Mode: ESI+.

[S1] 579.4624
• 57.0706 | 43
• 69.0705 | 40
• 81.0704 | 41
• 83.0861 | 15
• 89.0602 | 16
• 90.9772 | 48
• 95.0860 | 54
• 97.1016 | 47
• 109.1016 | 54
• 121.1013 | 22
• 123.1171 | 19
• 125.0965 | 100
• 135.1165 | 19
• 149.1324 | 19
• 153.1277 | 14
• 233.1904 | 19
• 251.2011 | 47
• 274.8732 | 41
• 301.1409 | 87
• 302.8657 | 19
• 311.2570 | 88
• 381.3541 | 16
Tentative composition C35H63O6+. Elutes at 44.5 min.
Peak assignments: 57.0706 = C4H9+; 69.0705 = C5H9+; 81.0704 = C6H9+; 83.0861 = C6H11+; 95.0860 = C7H11+; 97.1016 = C7H13+; 109.1016 = C8H13+; 121.1013 = C9H13+; 123.1171 = C9H15+; 125.0965 = C8H13O+; 135.1165 = C10H15+; 149.1324 = C11H17+; 153.1277 = C10H17O+; 233.1904 = C16H25O+; 251.2011 = C16H27O2+

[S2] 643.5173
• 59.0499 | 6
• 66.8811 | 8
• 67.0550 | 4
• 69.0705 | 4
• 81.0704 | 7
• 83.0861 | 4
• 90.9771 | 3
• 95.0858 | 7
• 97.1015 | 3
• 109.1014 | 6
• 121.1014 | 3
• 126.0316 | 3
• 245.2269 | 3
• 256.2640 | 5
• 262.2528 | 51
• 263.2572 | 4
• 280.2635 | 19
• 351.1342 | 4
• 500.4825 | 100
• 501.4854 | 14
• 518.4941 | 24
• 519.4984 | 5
Tentatively CCCCCCCCCC=CCCC=CC(O)C(COP(=O)(O)CCN)NC(=O)CCCCCCCCCCCCCCC or a related isomer (C36H71N2O5P, [M+H]+). Elutes at 44.6 min.
Chance of each structure for C36H71N2O5P [M+H]+: CCCCCCCCCC=CCCC=CC(O)C(COP(=O)(O)CCN)NC(=O)CCCCCCCCCCCCCCC, p=38%; other, p=62%
Peak assignments: 59.0499 = C3H7O+; 81.0704 = C6H9+; 83.0861 = C6H11+; 95.0858 = C7H11+; 109.1014 = C8H13+; 256.2640 = C16H34NO+; 262.2528 = C18H32N+; 280.2635 = C18H34NO+; 500.4825 = C34H62NO+; 518.4941 = C34H64NO2+

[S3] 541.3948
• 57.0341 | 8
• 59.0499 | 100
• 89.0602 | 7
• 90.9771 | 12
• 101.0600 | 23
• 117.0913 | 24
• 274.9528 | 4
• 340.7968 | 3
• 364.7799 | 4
Tentatively PPG (9), CC(O)COC(C)COC(C)COC(C)COC(C)COC(C)COC(C)COC(C)COC(C)CO (C27H56O10, [M+H]+). Class: Organooxygen compounds. Elutes at 44.5 min.
Chance of each structure for C27H56O10 [M+H]+: PPG (9), CC(O)COC(C)COC(C)COC(C)COC(C)COC(C)COC(C)COC(C)COC(C)CO, p=62%; other, p=38%
Peak assignments: 57.0341 = C3H5O+; 59.0499 = C3H7O+; 89.0602 = C4H9O2+; 101.0600 = C5H9O2+; 117.0913 = C6H13O2+

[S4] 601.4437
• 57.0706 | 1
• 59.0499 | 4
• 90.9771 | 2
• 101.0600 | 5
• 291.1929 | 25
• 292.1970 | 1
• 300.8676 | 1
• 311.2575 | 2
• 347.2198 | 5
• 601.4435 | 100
Tentative composition C35H62NaO6+. Elutes at 44.6 min.
Peak assignments: 59.0499 = C3H7O+; 101.0600 = C5H9O2+; 291.1929 = C16H28NaO3+; 311.2575 = C17H36NaO3+; 347.2198 = C19H32NaO4+; 601.4435 = precursor

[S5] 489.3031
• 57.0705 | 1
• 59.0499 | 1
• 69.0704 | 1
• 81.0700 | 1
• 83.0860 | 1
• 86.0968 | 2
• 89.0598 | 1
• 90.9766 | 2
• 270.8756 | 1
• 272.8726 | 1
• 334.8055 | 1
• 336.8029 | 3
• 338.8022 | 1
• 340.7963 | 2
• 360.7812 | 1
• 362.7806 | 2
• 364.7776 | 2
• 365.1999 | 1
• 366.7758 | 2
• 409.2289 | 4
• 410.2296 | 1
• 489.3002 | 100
Small ions: 89.0598 C4H9O2+, 86.0968 C5H12N+, 83.0860 C6H11+, 81.0700 C6H9+, 69.0704 C5H9+, 59.0499 C3H7O+, 57.0705 C4H9+. No formula scored well. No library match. Elutes at 44.6 min.

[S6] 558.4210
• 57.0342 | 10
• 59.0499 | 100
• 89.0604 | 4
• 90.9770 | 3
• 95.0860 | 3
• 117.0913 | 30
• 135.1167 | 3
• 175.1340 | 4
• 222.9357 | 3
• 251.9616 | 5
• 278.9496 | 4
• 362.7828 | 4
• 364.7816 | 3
Tentatively PPG (9), CC(O)COC(C)COC(C)COC(C)COC(C)COC(C)COC(C)COC(C)COC(C)CO (C27H56O10, [M+NH4]+). Elutes at 44.5 min.
Chance of each structure for C27H56O10 [M+NH4]+: PPG (9), CC(O)COC(C)COC(C)COC(C)COC(C)COC(C)COC(C)COC(C)COC(C)CO, p=57%; other, p=43%
Peak assignments: 57.0342 = C3H5O+; 59.0499 = C3H7O+; 117.0913 = C6H13O2+; 175.1340 = C9H19O3+

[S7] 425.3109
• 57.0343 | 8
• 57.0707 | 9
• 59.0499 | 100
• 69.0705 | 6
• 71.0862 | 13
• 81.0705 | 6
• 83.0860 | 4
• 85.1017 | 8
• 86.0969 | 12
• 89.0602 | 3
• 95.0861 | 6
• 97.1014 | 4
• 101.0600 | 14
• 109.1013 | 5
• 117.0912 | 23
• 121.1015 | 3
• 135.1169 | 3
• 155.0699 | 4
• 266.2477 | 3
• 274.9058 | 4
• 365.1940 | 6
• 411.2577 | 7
Small ions: 117.0912 C6H13O2+, 101.0600 C5H9O2+, 95.0861 C7H11+, 86.0969 C5H12N+, 85.1017 C6H13+, 81.0705 C6H9+, 71.0862 C5H11+, 69.0705 C5H9+, 59.0499 C3H7O+. No formula scored well. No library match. Elutes at 44.6 min.

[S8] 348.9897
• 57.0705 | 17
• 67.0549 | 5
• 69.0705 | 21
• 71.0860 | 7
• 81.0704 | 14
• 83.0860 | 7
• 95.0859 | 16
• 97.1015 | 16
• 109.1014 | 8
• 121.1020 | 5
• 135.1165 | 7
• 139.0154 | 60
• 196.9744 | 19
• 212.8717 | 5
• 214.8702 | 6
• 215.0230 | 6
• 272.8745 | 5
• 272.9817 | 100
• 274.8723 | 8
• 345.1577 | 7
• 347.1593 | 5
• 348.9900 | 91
Composition C9H18Cl3NaO4P+; not identified further. Elutes at 44.6 min.

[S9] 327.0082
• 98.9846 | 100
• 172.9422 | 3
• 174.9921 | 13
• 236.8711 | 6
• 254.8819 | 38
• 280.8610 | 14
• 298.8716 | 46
Tentative composition C9H19Cl3O4P+. Elutes at 44.6 min.

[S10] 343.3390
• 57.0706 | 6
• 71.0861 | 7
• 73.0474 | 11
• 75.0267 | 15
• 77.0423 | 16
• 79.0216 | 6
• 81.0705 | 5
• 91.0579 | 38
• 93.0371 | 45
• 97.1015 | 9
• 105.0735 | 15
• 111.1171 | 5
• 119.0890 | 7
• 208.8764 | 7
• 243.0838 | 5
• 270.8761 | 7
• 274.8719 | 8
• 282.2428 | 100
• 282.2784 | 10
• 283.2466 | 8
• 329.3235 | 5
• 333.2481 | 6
Small ions: 111.1171 C8H15+, 97.1015 C7H13+, 81.0705 C6H9+, 71.0861 C5H11+, 57.0706 C4H9+. No formula scored well. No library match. Elutes at 44.5 min.

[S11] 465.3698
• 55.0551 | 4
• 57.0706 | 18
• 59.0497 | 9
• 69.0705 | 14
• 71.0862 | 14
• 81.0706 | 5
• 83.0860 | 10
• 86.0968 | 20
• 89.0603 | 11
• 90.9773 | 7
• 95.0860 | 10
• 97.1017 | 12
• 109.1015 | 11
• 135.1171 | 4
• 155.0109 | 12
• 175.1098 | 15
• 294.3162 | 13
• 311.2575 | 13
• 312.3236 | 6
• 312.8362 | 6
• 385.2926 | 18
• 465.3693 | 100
Small ions: 135.1171 C10H15+, 109.1015 C8H13+, 97.1017 C7H13+, 95.0860 C7H11+, 89.0603 C4H9O2+, 86.0968 C5H12N+, 83.0860 C6H11+, 81.0706 C6H9+, 71.0862 C5H11+, 69.0705 C5H9+, 59.0497 C3H7O+, 57.0706 C4H9+. No formula scored well. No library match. Elutes at 44.5 min.

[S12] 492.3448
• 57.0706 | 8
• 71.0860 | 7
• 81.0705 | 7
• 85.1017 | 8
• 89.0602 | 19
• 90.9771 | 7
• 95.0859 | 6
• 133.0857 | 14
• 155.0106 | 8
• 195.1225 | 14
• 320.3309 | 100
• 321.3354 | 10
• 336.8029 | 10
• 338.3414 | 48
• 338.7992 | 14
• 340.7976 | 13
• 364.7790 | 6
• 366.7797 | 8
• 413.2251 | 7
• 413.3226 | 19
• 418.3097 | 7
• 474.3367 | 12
Probably LPE O-20:2, C25H50NO6P, as [M+H]+. Elutes at 44.5 min.
Peak assignments: 57.0706 = C4H9+; 71.0860 = C5H11+; 81.0705 = C6H9+; 85.1017 = C6H13+; 95.0859 = C7H11+; 155.0106 = C3H8O5P+; 320.3309 = C22H42N+; 338.3414 = C22H44NO+; 418.3097 = C22H45NO4P+; 474.3367 = C25H49NO5P+

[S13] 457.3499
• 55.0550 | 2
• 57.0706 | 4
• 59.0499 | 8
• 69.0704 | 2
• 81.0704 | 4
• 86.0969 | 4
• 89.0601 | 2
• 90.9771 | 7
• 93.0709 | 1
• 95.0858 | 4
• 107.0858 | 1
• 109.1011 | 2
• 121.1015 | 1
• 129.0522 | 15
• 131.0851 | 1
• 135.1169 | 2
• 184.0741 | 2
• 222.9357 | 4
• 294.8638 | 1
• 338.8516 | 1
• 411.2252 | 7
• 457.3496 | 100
Small ions: 135.1169 C10H15+, 121.1015 C9H13+, 109.1011 C8H13+, 107.0858 C8H11+, 95.0858 C7H11+, 89.0601 C4H9O2+, 86.0969 C5H12N+, 81.0704 C6H9+, 69.0704 C5H9+, 59.0499 C3H7O+, 57.0706 C4H9+, 55.0550 C4H7+. No formula scored well. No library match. Elutes at 44.5 min.

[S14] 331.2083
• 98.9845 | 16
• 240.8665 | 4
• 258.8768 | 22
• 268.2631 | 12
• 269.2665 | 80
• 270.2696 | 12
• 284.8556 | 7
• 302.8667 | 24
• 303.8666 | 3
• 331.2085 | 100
Tentative composition C15H32NaO6+. Another ion of the same compound would help confirm this. Much of the strong signal is not assigned to this ion. Elutes at 44.6 min.

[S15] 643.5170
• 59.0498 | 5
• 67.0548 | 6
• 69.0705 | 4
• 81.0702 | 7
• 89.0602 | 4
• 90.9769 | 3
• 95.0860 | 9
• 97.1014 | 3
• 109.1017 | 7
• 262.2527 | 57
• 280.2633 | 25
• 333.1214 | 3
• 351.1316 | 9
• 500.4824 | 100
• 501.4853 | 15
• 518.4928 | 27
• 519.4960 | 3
Tentatively CCCCCCCCCC=CCCC=CC(O)C(COP(=O)(O)CCN)NC(=O)CCCCCCCCCCCCCCC or a related isomer (C36H71N2O5P, [M+H]+). Elutes at 44.5 min.
Chance of each structure for C36H71N2O5P [M+H]+: CCCCCCCCCC=CCCC=CC(O)C(COP(=O)(O)CCN)NC(=O)CCCCCCCCCCCCCCC, p=38%; other, p=62%
Peak assignments: 59.0498 = C3H7O+; 67.0548 = C5H7+; 81.0702 = C6H9+; 95.0860 = C7H11+; 109.1017 = C8H13+; 262.2527 = C18H32N+; 280.2633 = C18H34NO+; 500.4824 = C34H62NO+; 518.4928 = C34H64NO2+

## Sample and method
Organism: Bathymodiolus azoricus
MS platform: Q Exactive
Study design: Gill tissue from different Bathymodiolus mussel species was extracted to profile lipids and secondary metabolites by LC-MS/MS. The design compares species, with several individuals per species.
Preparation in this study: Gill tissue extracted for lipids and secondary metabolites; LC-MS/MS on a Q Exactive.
Sample: material: gill tissue
Title: Bathymodiolus comp
